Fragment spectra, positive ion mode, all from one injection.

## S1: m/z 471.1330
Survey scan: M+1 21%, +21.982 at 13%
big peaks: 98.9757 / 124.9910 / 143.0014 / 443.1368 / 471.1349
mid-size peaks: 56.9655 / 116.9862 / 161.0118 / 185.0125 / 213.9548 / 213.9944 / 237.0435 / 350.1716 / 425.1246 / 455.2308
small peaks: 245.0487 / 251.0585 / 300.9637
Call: Formula candidates: C23H26F2KN2O2S+, score 0.15. Elutes at 393 s. CE 40.

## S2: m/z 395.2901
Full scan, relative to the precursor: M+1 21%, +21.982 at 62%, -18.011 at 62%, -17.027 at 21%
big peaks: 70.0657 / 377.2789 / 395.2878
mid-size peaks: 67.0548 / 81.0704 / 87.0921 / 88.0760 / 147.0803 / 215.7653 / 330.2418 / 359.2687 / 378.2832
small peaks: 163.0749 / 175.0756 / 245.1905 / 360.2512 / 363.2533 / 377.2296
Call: Small ions: 88.0760 C4H10NO+, 87.0921 C4H11N2+, 81.0704 C6H9+, 70.0657 C4H8N+, 67.0548 C5H7+. Commonly read as 70.0657 (proline immonium), though other structures fit. Elutes at 393 s. CE 40.

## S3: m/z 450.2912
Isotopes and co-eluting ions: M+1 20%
big peaks: 450.2915 [C31H36N3+ (precursor)]
mid-size peaks: 406.2278 [C28H28N3+]
small peaks: 50.0304 / 50.0334 / 64.9782 / 88.0761 / 176.1287 / 217.8733 / 256.2633 / 257.1066 / 300.9743 / 301.1694 / 362.1637 / 392.2253 / 407.2323 / 418.2617 / 419.2830 / 420.2467
Call: The ion is C31H36N3+. Class: Benzene and substituted derivatives. This scan alone may not settle the call. Elutes at 394 s. CE 40.

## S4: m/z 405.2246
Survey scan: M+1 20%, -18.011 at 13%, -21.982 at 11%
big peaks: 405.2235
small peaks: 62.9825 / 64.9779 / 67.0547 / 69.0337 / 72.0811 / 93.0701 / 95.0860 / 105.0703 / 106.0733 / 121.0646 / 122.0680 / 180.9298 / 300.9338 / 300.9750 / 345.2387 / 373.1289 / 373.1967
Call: Ion formula probably C21H34NaO6+. Another ion of the same compound would help confirm this. Elutes at 394 s. CE 40.

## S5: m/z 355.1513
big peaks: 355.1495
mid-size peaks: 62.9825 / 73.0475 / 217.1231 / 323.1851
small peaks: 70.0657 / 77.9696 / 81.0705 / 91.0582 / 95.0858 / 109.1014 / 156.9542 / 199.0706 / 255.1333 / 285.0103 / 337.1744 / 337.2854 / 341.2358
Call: Small ions: 109.1014 C8H13+, 95.0858 C7H11+, 81.0705 C6H9+, 70.0657 C4H8N+. Commonly read as 70.0657 (proline immonium), though other structures fit. The spectrum may be mixed. Elutes at 394 s. CE 40.

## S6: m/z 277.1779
big peaks: 81.0704 [C6H9+] / 93.0703 [C7H9+] / 277.1784 [C15H26NaO3+ (precursor)]
mid-size peaks: 55.0550 [C4H7+] / 57.0707 [C4H9+] / 67.0549 [C5H7+] / 79.0548 [C6H7+] / 91.0547 [C7H7+] / 95.0860 [C7H11+] / 107.0858 [C8H11+] / 109.1014 [C8H13+] / 119.0857 [C9H11+] / 121.1012 [C9H13+] / 133.1015 [C10H13+] / 135.1168 [C10H15+] / 137.0598 [C8H9O2+] / 245.1509 [C14H22NaO2+] / 259.2058
Call: Ion formula probably C15H26NaO3+. The spectrum may be mixed. Elutes at 394 s. CE 40.

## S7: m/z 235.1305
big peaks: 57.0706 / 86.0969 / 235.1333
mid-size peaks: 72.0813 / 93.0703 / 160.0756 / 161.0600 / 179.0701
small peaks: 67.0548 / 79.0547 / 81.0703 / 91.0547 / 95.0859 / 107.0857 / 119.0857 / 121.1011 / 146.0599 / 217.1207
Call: Small ions: 121.1011 C9H13+, 107.0857 C8H11+, 95.0859 C7H11+, 93.0703 C7H9+, 86.0969 C5H12N+, 81.0703 C6H9+, 79.0547 C6H7+, 72.0813 C4H10N+, 67.0548 C5H7+, 57.0706 C4H9+. Commonly read as 86.0969 (leucine or isoleucine immonium), though other structures fit. The spectrum may be mixed. Elutes at 394 s. CE 40.

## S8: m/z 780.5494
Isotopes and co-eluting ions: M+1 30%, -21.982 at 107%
big peaks: 86.0969 [C5H12N+] / 146.9818 [C2H5NaO4P+] / 597.4841 / 721.4782 [C39H71NaO8P+] / 780.5550 [C42H80NNaO8P+ (precursor)]
mid-size peaks: 57.0706 [C4H9+] / 67.0549 [C5H7+] / 71.0736 / 71.0863 [C5H11+] / 81.0704 [C6H9+] / 95.0860 [C7H11+] / 184.0733 / 300.9615 / 401.2763 / 402.2797 [C28H36NO+] / 575.5042 / 722.4752 [C38H70NNaO8P+]
small peaks: 598.4944 [C33H70NNaO4P+]
Call: Ion C42H80NNaO8P+, likely [M+Na]+ of C42H80NO8P; structure open. Class: Glycerophospholipids. Elutes at 395 s. CE 40.

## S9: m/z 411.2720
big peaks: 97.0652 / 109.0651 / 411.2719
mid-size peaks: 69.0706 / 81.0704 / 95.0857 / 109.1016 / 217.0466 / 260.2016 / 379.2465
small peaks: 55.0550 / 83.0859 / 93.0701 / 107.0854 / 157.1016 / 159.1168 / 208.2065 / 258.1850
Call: Mass differences fit CH4O to 379.2465. Small ions: 159.1168 C12H15+, 157.1016 C12H13+, 109.1016 C8H13+, 109.0651 C7H9O+, 107.0854 C8H11+, 97.0652 C6H9O+, 95.0857 C7H11+, 93.0701 C7H9+, 83.0859 C6H11+, 81.0704 C6H9+, 69.0706 C5H9+, 55.0550 C4H7+. The spectrum may be mixed. Elutes at 395 s. CE 40.

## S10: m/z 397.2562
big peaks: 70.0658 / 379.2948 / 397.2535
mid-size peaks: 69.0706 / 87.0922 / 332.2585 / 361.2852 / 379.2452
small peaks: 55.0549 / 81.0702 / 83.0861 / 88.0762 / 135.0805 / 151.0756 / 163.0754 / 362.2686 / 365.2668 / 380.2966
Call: Small ions: 135.0805 C9H11O+, 88.0762 C4H10NO+, 87.0922 C4H11N2+, 83.0861 C6H11+, 81.0702 C6H9+, 70.0658 C4H8N+, 69.0706 C5H9+, 55.0549 C4H7+. Commonly read as 70.0658 (proline immonium), though other structures fit. The spectrum may be mixed. Elutes at 395 s. CE 40.

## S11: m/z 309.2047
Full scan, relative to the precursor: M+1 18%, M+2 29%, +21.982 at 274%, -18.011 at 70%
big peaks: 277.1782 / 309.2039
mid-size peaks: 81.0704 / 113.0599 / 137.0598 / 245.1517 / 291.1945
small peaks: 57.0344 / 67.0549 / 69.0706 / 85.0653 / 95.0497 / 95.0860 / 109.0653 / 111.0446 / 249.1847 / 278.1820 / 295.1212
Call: Mass differences fit H2O to 291.1945, CH4O to 277.1782. Small ions: 113.0599 C6H9O2+, 111.0446 C6H7O2+, 109.0653 C7H9O+, 95.0860 C7H11+, 95.0497 C6H7O+, 85.0653 C5H9O+, 81.0704 C6H9+, 69.0706 C5H9+, 67.0549 C5H7+. Elutes at 395 s. CE 40.

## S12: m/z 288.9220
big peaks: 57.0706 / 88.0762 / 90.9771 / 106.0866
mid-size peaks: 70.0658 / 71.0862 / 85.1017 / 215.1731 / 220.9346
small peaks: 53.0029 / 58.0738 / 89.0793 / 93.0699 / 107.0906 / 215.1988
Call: Likely inorganic or metal-containing ion. This scan alone may not settle the call. The spectrum may be mixed. Elutes at 395 s. CE 40.

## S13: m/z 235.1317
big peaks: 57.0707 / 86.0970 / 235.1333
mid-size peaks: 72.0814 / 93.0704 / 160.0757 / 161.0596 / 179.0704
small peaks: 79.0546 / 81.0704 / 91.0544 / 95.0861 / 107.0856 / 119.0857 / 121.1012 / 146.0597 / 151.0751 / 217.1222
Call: Mass differences fit C4H8 to 179.0704. Small ions: 121.1012 C9H13+, 119.0857 C9H11+, 107.0856 C8H11+, 95.0861 C7H11+, 93.0704 C7H9+, 91.0544 C7H7+, 86.0970 C5H12N+, 81.0704 C6H9+, 79.0546 C6H7+, 72.0814 C4H10N+, 57.0707 C4H9+. Commonly read as 86.0970 (leucine or isoleucine immonium), though other structures fit. The spectrum may be mixed. Elutes at 395 s. CE 40.

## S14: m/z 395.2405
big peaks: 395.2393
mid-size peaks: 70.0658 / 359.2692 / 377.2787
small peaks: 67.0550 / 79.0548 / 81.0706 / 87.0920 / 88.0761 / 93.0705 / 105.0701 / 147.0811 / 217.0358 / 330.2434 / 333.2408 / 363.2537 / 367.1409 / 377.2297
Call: Small ions: 105.0701 C8H9+, 93.0705 C7H9+, 88.0761 C4H10NO+, 87.0920 C4H11N2+, 81.0706 C6H9+, 79.0548 C6H7+, 70.0658 C4H8N+, 67.0550 C5H7+. Commonly read as 70.0658 (proline immonium), though other structures fit. The spectrum may be mixed. Elutes at 396 s. CE 40.

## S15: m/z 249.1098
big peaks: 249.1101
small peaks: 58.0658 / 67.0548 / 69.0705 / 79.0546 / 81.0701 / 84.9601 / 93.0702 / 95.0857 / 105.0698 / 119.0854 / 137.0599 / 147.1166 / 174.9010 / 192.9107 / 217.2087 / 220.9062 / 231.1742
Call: Small ions: 119.0854 C9H11+, 105.0698 C8H9+, 95.0857 C7H11+, 93.0702 C7H9+, 81.0701 C6H9+, 79.0546 C6H7+, 69.0705 C5H9+, 67.0548 C5H7+, 58.0658 C3H8N+. The spectrum may be mixed. Elutes at 396 s. CE 40.

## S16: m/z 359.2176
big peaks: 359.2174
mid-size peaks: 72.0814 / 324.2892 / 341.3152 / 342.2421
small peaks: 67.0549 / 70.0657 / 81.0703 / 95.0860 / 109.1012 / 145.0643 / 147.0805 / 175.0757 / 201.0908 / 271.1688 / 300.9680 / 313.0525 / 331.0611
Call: Small ions: 109.1012 C8H13+, 95.0860 C7H11+, 81.0703 C6H9+, 72.0814 C4H10N+, 70.0657 C4H8N+, 67.0549 C5H7+. Commonly read as 70.0657 (proline immonium), though other structures fit. The spectrum may be mixed. Elutes at 396 s. CE 40.

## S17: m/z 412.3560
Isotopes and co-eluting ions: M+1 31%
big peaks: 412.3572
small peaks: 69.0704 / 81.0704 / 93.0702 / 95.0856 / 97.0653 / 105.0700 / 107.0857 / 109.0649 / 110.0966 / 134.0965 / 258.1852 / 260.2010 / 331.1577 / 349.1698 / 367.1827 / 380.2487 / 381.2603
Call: Small ions: 134.0965 C9H12N+, 110.0966 C7H12N+, 109.0649 C7H9O+, 107.0857 C8H11+, 105.0700 C8H9+, 97.0653 C6H9O+, 95.0856 C7H11+, 93.0702 C7H9+, 81.0704 C6H9+, 69.0704 C5H9+. Elutes at 397 s. CE 40.

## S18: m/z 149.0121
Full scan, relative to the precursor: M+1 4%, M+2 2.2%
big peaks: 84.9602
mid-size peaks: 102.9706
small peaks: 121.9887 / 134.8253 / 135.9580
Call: Likely inorganic or metal-containing ion. Elutes at 397 s. CE 40.

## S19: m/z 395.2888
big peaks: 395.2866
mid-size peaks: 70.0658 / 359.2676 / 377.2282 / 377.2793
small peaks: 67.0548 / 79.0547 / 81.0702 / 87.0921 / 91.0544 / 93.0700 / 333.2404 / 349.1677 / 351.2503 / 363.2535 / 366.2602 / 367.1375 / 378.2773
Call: Mass differences fit H2O to 377.2793, 2 H2O to 359.2676. Small ions: 93.0700 C7H9+, 91.0544 C7H7+, 87.0921 C4H11N2+, 81.0702 C6H9+, 79.0547 C6H7+, 70.0658 C4H8N+, 67.0548 C5H7+. Commonly read as 70.0658 (proline immonium), though other structures fit. The spectrum may be mixed. Elutes at 398 s. CE 40.

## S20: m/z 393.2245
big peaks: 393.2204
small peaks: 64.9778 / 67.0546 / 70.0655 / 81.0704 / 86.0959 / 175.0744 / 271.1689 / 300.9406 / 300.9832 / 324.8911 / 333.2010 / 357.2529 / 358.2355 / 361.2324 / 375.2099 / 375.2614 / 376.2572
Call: Small ions: 81.0704 C6H9+, 70.0655 C4H8N+, 67.0546 C5H7+. Commonly read as 70.0655 (proline immonium), though other structures fit. The spectrum may be mixed. Elutes at 399 s. CE 40.

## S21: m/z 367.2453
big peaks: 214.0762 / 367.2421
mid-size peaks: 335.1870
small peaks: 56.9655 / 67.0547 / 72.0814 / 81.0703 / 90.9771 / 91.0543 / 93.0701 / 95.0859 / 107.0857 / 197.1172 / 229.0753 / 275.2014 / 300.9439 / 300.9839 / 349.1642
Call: Small ions: 107.0857 C8H11+, 95.0859 C7H11+, 93.0701 C7H9+, 91.0543 C7H7+, 81.0703 C6H9+, 72.0814 C4H10N+, 67.0547 C5H7+. The spectrum may be mixed. Elutes at 399 s. CE 40.

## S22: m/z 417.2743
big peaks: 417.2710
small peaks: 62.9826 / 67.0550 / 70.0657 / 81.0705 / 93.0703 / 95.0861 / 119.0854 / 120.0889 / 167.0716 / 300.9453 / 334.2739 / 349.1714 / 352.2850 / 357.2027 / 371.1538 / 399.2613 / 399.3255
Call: Small ions: 119.0854 C9H11+, 95.0861 C7H11+, 93.0703 C7H9+, 81.0705 C6H9+, 70.0657 C4H8N+, 67.0550 C5H7+. Commonly read as 70.0657 (proline immonium), though other structures fit. The spectrum may be mixed. Elutes at 399 s. CE 40.

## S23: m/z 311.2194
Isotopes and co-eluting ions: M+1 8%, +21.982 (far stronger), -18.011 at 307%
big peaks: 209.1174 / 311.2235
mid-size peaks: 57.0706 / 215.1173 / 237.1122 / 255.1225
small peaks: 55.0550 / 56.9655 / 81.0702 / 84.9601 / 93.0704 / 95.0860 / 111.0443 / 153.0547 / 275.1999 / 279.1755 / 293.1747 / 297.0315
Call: Mass differences fit 2 H2O to 275.1999. Small ions: 111.0443 C6H7O2+, 95.0860 C7H11+, 93.0704 C7H9+, 81.0702 C6H9+, 57.0706 C4H9+, 55.0550 C4H7+. Elutes at 400 s. CE 40.

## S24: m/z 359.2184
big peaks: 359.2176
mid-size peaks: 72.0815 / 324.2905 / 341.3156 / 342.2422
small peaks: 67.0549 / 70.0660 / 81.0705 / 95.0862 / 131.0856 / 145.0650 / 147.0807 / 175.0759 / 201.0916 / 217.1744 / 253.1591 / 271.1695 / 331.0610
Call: Small ions: 131.0856 C10H11+, 95.0862 C7H11+, 81.0705 C6H9+, 72.0815 C4H10N+, 67.0549 C5H7+. The spectrum may be mixed. Elutes at 400 s. CE 40.

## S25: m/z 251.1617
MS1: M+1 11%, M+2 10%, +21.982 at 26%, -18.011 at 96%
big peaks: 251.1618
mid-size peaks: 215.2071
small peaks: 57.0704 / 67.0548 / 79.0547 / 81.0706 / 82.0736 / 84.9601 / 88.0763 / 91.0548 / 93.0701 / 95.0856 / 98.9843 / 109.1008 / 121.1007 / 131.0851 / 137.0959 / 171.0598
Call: Small ions: 109.1008 C8H13+, 95.0856 C7H11+, 88.0763 C4H10NO+, 81.0706 C6H9+, 67.0548 C5H7+, 57.0704 C4H9+. Elutes at 400 s. CE 40.

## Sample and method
Organism: Triticum aestivum
Acquired on: Thermo Q Exactive HF-X Orbitrap
Method: positive polarity, C18
Strain: Zhoumai 22
Material: grain
Extract: 80% methanol
Sample metadata: chromatography: Reversed phase; Thermo Hypersil GOLD C18 (100 x 2.1mm, 1.9um); sample source: wheat grains
Project: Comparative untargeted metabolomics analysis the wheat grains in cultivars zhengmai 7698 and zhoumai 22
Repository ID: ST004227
